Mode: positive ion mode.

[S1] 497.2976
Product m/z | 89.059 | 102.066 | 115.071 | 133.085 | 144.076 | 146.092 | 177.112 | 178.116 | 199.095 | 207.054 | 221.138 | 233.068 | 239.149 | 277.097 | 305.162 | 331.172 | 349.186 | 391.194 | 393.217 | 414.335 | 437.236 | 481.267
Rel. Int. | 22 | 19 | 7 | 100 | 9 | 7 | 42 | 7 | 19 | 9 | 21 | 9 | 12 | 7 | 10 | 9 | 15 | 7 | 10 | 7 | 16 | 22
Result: Ion formula probably C23H45O11+. Estimated probability 0.59. Eluted at 2.6 min.
Structure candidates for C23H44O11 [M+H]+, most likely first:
  C#CCOCCOCCOCCOCCOCCOCCOCCOCCOCCOCCO (0.37)
  none of these (0.63)
Peak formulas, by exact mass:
  m/z 89.059 C4H9O2+
  m/z 133.085 C6H13O3+
  m/z 177.112 C8H17O4+
  m/z 199.095 C10H15O4+
  m/z 221.138 C10H21O5+
  m/z 233.068 C9H13O7+
  m/z 239.149 C10H23O6+
  m/z 305.162 C14H25O7+ loss of C9H20O4
  m/z 349.186 C16H29O8+ loss of C7H16O3
  m/z 437.236 C20H37O10+ loss of C3H8O
  m/z 481.267 C22H41O11+ loss of CH4

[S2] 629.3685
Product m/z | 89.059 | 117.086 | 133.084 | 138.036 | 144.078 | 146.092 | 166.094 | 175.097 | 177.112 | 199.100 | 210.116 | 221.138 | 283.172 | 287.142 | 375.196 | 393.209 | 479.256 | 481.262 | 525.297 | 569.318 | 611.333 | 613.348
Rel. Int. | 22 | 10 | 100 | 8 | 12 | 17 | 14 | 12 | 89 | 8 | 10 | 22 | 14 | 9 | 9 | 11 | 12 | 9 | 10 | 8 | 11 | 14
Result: Ion formula probably C29H57O14+. A better scan would help confirm this. Estimated probability 0.63. Eluted at 2.8 min.
Structure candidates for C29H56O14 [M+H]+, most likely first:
  C#CCOCCOCCOCCOCCOCCOCCOCCOCCOCCOCCOCCOCCOCCO (0.22)
  none of these (0.78)
Peak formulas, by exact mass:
  m/z 89.059 C4H9O2+
  m/z 133.084 C6H13O3+
  m/z 175.097 C8H15O4+
  m/z 177.112 C8H17O4+
  m/z 221.138 C10H21O5+
  m/z 287.142 C21H19O+
  m/z 393.209 C18H33O9+
  m/z 481.262 C22H41O11+ loss of C7H16O3
  m/z 569.318 C26H49O13+ loss of C3H8O
  m/z 613.348 C28H53O14+ loss of CH4

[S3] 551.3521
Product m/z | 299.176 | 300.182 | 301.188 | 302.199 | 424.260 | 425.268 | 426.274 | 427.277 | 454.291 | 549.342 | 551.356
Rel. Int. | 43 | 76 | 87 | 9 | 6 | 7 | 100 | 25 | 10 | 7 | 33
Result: Ion formula probably C32H47N4O4+. Estimated probability 0.50. Eluted at 3.0 min.
Peak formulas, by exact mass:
  m/z 425.268 C27H37O4+ loss of C5H10N4
  m/z 454.291 C28H40NO4+ loss of C4H7N3
  m/z 551.356 C32H47N4O4+ (precursor)

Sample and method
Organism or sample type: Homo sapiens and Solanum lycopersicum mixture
Instrument: maXis
Extract: 70/30 methanol/water, SPE Oasis HLB
Serum percent: 75
Material: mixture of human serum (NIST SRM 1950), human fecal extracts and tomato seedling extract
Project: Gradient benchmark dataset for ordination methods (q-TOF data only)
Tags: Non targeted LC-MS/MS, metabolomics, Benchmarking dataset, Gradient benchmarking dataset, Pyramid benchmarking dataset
